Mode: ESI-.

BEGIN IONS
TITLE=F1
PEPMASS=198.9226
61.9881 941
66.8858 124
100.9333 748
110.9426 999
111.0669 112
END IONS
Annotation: Reads as inorganic or metal-containing ion. Confidence 0.80. Retention time: 730 s. Collision energy 35.

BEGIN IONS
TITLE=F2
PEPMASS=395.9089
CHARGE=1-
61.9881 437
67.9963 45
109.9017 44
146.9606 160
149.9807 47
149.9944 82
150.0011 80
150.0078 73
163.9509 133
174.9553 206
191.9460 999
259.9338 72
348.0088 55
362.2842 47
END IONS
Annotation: Reads as inorganic or metal-containing ion. Confidence 0.80. Retention time: 730 s. Collision energy 35.

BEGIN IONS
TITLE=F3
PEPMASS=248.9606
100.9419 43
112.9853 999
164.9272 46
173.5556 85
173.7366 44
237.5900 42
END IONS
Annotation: Reads as inorganic or metal-containing ion. A better scan would help confirm this. Confidence 0.78. Retention time: 731 s. Collision energy 35.

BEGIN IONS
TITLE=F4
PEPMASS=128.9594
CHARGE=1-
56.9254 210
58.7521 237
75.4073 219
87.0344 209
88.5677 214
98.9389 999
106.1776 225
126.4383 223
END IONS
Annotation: Reads as inorganic or metal-containing ion. A better scan would help confirm this. Confidence 0.78. Retention time: 734 s. Collision energy 35.

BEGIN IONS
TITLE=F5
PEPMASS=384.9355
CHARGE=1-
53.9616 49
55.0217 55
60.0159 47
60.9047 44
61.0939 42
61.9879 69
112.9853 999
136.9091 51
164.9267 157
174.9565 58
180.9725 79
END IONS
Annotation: Likely salt cluster ion: C6O6F9Na2-. Confidence 0.94. Retention time: 737 s. Collision energy 35.

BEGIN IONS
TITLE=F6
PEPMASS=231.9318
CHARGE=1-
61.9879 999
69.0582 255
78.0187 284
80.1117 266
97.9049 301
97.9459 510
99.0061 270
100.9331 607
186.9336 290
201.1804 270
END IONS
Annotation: Reads as inorganic or metal-containing ion. A better scan would help confirm this. Confidence 0.78. Retention time: 737 s. Collision energy 35.

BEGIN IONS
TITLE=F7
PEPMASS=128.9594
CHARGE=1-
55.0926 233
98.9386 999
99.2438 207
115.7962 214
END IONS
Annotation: Reads as inorganic or metal-containing ion. A better scan would help confirm this. Confidence 0.78. Retention time: 739 s. Collision energy 35.

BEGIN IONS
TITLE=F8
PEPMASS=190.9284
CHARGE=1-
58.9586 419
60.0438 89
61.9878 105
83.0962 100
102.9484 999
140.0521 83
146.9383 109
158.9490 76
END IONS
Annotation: Reads as inorganic or metal-containing ion. Confidence 0.80. Retention time: 739 s. Collision energy 35.

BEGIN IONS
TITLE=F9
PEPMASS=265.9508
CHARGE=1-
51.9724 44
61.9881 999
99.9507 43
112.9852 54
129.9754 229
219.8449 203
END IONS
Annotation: Likely salt cluster ion: C3H3NO9Na3-. Confidence 0.97. Retention time: 740 s. Collision energy 35.

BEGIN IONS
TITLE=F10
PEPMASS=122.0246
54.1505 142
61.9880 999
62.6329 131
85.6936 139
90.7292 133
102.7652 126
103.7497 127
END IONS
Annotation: The ion is C6H4NO2-. A better scan would help confirm this. Some main peaks are unassigned, so the spectrum may be mixed. Retention time: 741 s. Collision energy 35.

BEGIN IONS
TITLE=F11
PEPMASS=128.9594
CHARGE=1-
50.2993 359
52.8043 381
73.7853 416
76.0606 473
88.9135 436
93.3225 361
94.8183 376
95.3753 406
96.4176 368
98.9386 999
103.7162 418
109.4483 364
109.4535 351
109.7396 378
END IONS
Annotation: Reads as inorganic or metal-containing ion. A better scan would help confirm this. Confidence 0.78. Retention time: 744 s. Collision energy 35.

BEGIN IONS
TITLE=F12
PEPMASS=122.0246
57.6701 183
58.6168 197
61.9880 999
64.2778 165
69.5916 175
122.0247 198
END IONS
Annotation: The ion is C6H4NO2-. A better scan would help confirm this. Some main peaks are unassigned, so the spectrum may be mixed. Retention time: 746 s. Collision energy 35.

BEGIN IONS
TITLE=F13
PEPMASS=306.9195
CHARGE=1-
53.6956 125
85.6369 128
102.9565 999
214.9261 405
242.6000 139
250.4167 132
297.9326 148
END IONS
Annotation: Reads as inorganic or metal-containing ion. A better scan would help confirm this. Confidence 0.78. Retention time: 746 s. Collision energy 35.

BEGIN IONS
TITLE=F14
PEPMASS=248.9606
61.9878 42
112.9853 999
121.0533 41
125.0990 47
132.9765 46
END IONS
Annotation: Reads as inorganic or metal-containing ion. Confidence 0.65. Retention time: 747 s. Collision energy 35.

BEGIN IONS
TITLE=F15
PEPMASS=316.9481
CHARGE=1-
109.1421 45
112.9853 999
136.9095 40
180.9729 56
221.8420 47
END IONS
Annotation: Reads as inorganic or metal-containing ion. Confidence 0.80. Retention time: 747 s. Collision energy 35.

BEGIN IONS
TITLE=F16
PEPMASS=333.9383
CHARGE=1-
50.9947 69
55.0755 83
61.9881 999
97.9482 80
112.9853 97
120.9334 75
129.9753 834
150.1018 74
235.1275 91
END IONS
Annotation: Likely salt cluster ion: C4H4NO11Na4-. Confidence 0.94. Retention time: 748 s. Collision energy 35.

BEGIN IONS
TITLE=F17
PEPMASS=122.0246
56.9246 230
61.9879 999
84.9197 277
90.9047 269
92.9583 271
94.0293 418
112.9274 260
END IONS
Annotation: Reads as inorganic or metal-containing ion. Confidence 0.65. Retention time: 751 s. Collision energy 35.

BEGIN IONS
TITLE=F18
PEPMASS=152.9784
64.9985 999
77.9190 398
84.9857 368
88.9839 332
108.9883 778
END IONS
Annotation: Reads as inorganic or metal-containing ion. A better scan would help confirm this. Confidence 0.78. Retention time: 751 s. Collision energy 35.

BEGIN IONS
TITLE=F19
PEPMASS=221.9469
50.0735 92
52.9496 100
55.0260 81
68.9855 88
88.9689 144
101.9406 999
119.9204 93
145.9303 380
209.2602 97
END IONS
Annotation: Reads as inorganic or metal-containing ion. Confidence 0.80. Retention time: 753 s. Collision energy 35.

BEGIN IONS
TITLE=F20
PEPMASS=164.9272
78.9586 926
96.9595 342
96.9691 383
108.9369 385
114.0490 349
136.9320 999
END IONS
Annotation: Reads as inorganic or metal-containing ion. Confidence 0.80. Retention time: 753 s. Collision energy 35.

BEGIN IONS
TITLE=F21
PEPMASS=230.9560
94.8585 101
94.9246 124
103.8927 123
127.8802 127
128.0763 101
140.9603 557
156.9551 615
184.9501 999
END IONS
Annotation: Reads as inorganic or metal-containing ion. A better scan would help confirm this. Confidence 0.76. Retention time: 753 s. Collision energy 35.

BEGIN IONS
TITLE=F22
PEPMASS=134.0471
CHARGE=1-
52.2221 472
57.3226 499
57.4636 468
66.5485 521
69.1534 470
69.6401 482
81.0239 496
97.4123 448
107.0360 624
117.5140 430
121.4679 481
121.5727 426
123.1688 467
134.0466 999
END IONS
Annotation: Best ion formula, uncertain: C5H4N5-. A better scan would help confirm this. Some main peaks are unassigned, so the spectrum may be mixed. Retention time: 753 s. Collision energy 35.

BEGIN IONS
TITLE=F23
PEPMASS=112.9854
68.9955 999 CF3- loss of CO2
END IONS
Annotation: Likely Trifluoroacetic acid, O=C(O)C(F)(F)F (C2HF3O2, [M-H]-). Class: Carboxylic acids and derivatives. Confidence 0.81. Retention time: 754 s. Collision energy 35.
Possible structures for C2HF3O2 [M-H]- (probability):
- Trifluoroacetic acid, O=C(O)C(F)(F)F (81%)
- none of these (19%)

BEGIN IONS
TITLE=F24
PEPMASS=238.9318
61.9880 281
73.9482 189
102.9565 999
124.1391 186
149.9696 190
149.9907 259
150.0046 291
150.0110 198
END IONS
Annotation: Reads as inorganic or metal-containing ion. Confidence 0.80. Retention time: 755 s. Collision energy 35.

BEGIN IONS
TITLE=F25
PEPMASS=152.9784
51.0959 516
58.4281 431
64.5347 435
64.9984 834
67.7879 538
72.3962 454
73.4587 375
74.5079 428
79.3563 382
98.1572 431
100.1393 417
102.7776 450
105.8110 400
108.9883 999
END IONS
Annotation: Reads as inorganic or metal-containing ion. A better scan would help confirm this. Confidence 0.78. Retention time: 757 s. Collision energy 35.

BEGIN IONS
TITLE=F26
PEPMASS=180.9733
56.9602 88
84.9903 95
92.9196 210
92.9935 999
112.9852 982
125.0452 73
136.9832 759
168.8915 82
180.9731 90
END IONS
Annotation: Reads as inorganic or metal-containing ion. Confidence 0.80. Retention time: 761 s. Collision energy 35.

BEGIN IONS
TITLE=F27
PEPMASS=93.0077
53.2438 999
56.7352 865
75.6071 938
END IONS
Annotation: Reads as inorganic or metal-containing ion. A better scan would help confirm this. Confidence 0.78. Retention time: 767 s. Collision energy 35.

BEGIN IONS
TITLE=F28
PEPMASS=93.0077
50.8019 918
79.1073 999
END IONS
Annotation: Reads as inorganic or metal-containing ion. A better scan would help confirm this. Confidence 0.78. Retention time: 772 s. Collision energy 35.

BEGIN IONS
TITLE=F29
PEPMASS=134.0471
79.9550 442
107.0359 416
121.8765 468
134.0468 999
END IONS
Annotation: Best ion formula, uncertain: C5H4N5-. Retention time: 772 s. Collision energy 35.

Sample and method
Organism or sample type: Vibrio cholerae
Mass spectrometer: Thermo Fusion Orbitrap
Material: bacterial cells
Strain: N16961 background
Method: rp neg
This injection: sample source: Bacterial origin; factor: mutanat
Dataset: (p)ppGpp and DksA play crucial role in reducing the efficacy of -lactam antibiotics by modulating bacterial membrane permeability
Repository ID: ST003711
